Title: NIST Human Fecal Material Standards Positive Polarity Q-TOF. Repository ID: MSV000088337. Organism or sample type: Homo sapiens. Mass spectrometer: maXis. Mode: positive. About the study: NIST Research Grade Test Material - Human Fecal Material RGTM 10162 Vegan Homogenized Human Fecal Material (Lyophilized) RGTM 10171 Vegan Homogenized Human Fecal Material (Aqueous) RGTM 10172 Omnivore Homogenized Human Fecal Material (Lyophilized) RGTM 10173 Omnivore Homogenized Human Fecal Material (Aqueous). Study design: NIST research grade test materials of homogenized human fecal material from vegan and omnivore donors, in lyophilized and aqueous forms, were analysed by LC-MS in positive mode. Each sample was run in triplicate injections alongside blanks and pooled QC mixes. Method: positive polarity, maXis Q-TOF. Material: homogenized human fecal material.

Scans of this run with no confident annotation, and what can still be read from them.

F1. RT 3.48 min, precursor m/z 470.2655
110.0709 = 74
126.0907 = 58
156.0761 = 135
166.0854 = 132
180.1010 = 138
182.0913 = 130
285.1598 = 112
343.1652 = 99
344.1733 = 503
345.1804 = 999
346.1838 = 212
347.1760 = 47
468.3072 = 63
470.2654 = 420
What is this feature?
Formula candidates: C26H36N3O5+ (93% of fragment height).

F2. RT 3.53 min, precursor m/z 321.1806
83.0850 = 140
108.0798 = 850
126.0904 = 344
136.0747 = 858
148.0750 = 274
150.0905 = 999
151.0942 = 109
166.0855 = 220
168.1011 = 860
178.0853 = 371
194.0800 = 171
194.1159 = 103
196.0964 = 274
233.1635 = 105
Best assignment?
C17H25N2O4+; most likely C17H24N2O4 as [M+H]+. No structure assigned. This scan alone may not settle the call. (p = 0.84).
Peak formulas, by exact mass: 233.1635 = C14H21N2O+ loss of C3H4O3; 196.0964 = C10H14NO3+ loss of C7H11NO; 194.1159 = C11H16NO2+ loss of C6H9NO2; 194.0800 = C10H12NO3+ loss of C7H13NO; 178.0853 = C10H12NO2+ loss of C7H13NO2; 168.1011 = C9H14NO2+ loss of C8H11NO2; 166.0855 = C9H12NO2+ loss of C8H13NO2; 150.0905 = C9H12NO+ loss of C8H13NO3; 148.0750 = C9H10NO+ loss of C8H15NO3; 136.0747 = C8H10NO+ loss of C9H15NO3; 126.0904 = C7H12NO+ loss of C10H13NO3; 108.0798 = C7H10N+; 83.0850 = C6H11+

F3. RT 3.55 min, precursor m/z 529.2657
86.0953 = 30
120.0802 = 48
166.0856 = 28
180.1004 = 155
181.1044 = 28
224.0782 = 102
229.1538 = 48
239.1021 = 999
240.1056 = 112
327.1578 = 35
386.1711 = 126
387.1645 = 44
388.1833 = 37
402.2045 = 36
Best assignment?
Best ion formula, uncertain: C27H37N4O7+. The call may need more than this one scan. (p = 0.60).
Peak formulas, by exact mass: 387.1645 = C19H23N4O5+ loss of C8H14O2; 239.1021 = C11H15N2O4+; 229.1538 = C11H21N2O3+; 224.0782 = C10H12N2O4+•; 180.1004 = C10H14NO2+

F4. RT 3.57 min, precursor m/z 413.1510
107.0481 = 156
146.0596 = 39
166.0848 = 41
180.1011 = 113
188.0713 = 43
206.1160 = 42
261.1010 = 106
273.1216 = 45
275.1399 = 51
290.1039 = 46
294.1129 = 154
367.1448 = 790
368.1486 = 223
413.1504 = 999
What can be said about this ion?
Precursor loses CH2O2 to 367.1448. Formula candidates: C22H22FN2O5+ (97% of fragment height).

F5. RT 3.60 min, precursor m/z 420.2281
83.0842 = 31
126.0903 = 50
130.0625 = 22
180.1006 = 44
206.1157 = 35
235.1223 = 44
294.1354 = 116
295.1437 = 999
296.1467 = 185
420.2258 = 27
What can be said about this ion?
Best ion formula, uncertain: C25H30N3O3+. (p = 0.71).
Peak formulas, by exact mass: 420.2258 = C25H30N3O3+ (precursor); 295.1437 = C18H19N2O2+ loss of C7H11NO; 294.1354 = C18H18N2O2+•; 235.1223 = C16H15N2+ loss of C9H15NO3; 180.1006 = C10H14NO2+; 126.0903 = C7H12NO+

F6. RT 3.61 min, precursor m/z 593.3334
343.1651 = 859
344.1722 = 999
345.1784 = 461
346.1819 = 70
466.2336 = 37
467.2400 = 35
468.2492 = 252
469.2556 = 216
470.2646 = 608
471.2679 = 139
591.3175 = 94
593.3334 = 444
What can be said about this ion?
C33H45N4O6+; most likely C33H44N4O6 as [M+H]+. No structure assigned. (p = 0.88).
Chance of each structure for C33H44N4O6 [M+H]+: CCC1=C(C)C(=O)NC1CC1=NC(=Cc2[nH]c(CC3NC(=O)C(CC)C3C)c(C)c2CCC(=O)O)C(CCC(=O)O)=C1C (in silico), p=12%; CCC=C(C)C(Cc1[nH]c(C=C2N=C(CC3NC(=O)C(C)=C3CC)C(C)=C2CCC(=O)O)c(CCC(=O)O)c1C)NC=O, p=4%; not listed, p=84%
Peak formulas, by exact mass: 593.3334 = C33H45N4O6+ (precursor); 469.2556 = C28H37O6+ loss of C5H8N4; 344.1722 = C22H22N3O+

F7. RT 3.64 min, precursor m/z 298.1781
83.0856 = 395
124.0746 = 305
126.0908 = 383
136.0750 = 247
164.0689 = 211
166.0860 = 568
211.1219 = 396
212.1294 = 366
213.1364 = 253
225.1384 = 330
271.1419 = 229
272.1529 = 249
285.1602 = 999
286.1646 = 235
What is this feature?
Fragments with one fitting formula: 83.0856 C6H11+.

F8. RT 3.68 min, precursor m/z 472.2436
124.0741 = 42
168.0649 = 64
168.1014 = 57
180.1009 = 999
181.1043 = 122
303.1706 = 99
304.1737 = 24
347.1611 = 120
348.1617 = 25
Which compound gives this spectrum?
Fragments with one fitting formula: 168.0649 C8H10NO3+. Formula candidates: C25H34N3O6+ (93% of fragment height).

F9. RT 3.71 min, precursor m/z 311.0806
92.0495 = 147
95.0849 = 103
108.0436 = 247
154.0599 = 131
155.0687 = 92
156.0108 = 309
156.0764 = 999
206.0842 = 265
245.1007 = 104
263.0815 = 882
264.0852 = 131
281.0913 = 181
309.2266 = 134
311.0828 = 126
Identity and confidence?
Likely Sulfadimethoxine, COc1cc(NS(=O)(=O)c2ccc(N)cc2)nc(OC)n1 (C12H14N4O4S, [M+H]+). Likely class: Benzene and substituted derivatives. (p = 0.71).
Chance of each structure for C12H14N4O4S [M+H]+: Sulfadimethoxine, COc1cc(NS(=O)(=O)c2ccc(N)cc2)nc(OC)n1, p=71%; sulphamoprine, COc1cc(OC)nc(NS(=O)(=O)c2ccc(N)cc2)n1, p=11%; Sulfadoxine, COc1ncnc(NS(=O)(=O)c2ccc(N)cc2)c1OC, p=9%; not listed, p=9%
Peak formulas, by exact mass: 245.1007 = C12H13N4O2+ loss of H2O2S; 206.0842 = C11H14N2S+•; 156.0764 = C6H10N3O2+ from *Nc1cc(OC)nc(OC)n1; 156.0108 = C6H6NO2S+ from *S(=O)(=O)c1ccc(N)cc1; 155.0687 = C8H11O3+ loss of C4H4N4OS; 154.0599 = C6H8N3O2+ from *Nc1cc(OC)nc(OC)n1; 108.0436 = C6H6NO+; 95.0849 = C7H11+; 92.0495 = C6H6N+ from *c1ccc(N)cc1

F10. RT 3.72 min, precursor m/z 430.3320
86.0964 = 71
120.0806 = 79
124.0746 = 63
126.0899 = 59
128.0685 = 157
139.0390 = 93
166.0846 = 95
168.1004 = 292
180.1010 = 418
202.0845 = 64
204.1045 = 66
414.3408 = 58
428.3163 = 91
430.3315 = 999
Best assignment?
Best ion formula, uncertain: C27H44NO3+. (p = 0.55).
Peak formulas, by exact mass: 430.3315 = C27H44NO3+ (precursor); 202.0845 = C12H12NO2+; 180.1010 = C10H14NO2+; 168.1004 = C9H14NO2+; 166.0846 = C9H12NO2+; 139.0390 = C7H7O3+; 128.0685 = C6H10NO2+; 126.0899 = C7H12NO+; 124.0746 = C7H10NO+; 86.0964 = C5H12N+

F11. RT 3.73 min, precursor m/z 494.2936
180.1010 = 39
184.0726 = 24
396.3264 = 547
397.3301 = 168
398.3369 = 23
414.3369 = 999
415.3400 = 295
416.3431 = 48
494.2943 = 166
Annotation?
Ion formula C27H44NO5S+; adduct and structure open.

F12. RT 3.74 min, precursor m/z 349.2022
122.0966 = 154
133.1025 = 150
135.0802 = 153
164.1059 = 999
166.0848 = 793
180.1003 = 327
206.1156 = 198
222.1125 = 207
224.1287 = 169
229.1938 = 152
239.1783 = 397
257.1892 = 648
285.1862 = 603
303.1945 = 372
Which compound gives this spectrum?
C20H29O5+; most likely C20H28O5 as [M+H]+. No structure assigned.

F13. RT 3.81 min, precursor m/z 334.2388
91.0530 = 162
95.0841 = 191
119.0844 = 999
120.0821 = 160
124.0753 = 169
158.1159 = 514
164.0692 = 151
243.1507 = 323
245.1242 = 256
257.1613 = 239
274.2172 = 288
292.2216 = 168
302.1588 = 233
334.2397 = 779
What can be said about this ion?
Precursor loses C2H4O2 to 274.2172. Fragments with one fitting formula: 124.0753 C7H10NO+, 119.0844 C9H11+.

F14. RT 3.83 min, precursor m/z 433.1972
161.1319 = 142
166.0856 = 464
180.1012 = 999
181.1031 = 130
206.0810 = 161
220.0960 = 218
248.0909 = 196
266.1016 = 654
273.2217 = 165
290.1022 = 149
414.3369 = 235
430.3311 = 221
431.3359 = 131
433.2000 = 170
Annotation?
Fragments with one fitting formula: 161.1319 C12H17+. Formula candidates: C19H33N2O7S+ (77% of fragment height).

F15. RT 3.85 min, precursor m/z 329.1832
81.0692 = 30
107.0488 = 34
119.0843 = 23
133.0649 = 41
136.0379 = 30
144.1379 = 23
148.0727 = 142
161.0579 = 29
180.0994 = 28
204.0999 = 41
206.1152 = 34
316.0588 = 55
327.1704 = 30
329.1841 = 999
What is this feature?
Fragments with one fitting formula: 144.1379 C8H18NO+, 119.0843 C9H11+, 81.0692 C6H9+.
